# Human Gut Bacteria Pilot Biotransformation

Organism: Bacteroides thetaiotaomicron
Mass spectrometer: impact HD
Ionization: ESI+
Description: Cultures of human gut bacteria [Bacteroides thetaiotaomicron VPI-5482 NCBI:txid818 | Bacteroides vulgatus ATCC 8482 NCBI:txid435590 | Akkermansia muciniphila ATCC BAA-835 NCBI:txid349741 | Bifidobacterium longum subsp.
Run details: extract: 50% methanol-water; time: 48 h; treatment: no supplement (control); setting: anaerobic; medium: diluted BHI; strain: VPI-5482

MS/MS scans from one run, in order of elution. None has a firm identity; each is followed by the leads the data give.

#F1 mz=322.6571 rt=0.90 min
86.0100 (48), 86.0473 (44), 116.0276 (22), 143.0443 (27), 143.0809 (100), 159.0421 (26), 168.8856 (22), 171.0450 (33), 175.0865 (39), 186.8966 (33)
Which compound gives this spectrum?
No annotation.

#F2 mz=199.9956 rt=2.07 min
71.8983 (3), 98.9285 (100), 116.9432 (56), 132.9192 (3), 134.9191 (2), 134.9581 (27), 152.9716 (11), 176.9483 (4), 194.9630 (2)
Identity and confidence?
Reads as inorganic or metal-containing ion.

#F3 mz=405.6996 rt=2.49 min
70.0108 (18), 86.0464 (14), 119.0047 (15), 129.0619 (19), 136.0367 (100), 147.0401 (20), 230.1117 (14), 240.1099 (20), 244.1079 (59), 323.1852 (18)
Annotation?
Unknown.

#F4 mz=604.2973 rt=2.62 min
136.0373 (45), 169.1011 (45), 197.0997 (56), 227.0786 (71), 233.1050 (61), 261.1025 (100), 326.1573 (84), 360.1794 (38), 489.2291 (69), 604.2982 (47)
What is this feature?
Candidate ion formulas, none certain: C32H46NO8S+ (94% of fragment height).

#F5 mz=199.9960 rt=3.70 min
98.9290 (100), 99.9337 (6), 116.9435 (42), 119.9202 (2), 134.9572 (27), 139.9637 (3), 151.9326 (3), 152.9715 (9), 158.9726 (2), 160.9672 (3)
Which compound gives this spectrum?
Reads as inorganic or metal-containing ion.

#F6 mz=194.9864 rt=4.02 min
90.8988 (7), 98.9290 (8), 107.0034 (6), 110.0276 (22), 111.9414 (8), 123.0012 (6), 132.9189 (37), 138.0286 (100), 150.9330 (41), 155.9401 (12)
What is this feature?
Reads as inorganic or metal-containing ion.

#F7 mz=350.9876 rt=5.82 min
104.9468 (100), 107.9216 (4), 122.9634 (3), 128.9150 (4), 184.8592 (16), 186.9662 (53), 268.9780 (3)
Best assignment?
Reads as inorganic or metal-containing ion.

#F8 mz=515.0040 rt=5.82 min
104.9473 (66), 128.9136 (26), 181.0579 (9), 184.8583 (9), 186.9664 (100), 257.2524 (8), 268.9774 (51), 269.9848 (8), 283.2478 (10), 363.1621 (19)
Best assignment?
Reads as inorganic or metal-containing ion.

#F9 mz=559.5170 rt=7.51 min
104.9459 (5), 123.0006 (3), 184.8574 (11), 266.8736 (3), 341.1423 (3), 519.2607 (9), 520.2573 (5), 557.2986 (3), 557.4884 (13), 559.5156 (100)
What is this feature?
Reads as inorganic or metal-containing ion. A better scan would help confirm this.

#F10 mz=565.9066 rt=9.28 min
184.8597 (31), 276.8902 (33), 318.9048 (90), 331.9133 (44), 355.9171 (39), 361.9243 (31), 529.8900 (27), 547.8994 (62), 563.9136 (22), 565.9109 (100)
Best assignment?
Reads as inorganic or metal-containing ion.

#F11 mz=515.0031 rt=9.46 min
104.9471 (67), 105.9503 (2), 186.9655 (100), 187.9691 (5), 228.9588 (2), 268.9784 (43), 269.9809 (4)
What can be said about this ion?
Reads as inorganic or metal-containing ion.

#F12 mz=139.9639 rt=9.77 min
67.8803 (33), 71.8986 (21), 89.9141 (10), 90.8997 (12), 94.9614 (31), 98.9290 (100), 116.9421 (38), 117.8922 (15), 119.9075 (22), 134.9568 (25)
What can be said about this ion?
Reads as inorganic or metal-containing ion.

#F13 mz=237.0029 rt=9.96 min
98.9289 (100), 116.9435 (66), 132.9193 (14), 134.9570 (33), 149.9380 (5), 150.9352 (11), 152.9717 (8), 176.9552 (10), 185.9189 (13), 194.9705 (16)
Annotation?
Reads as inorganic or metal-containing ion.
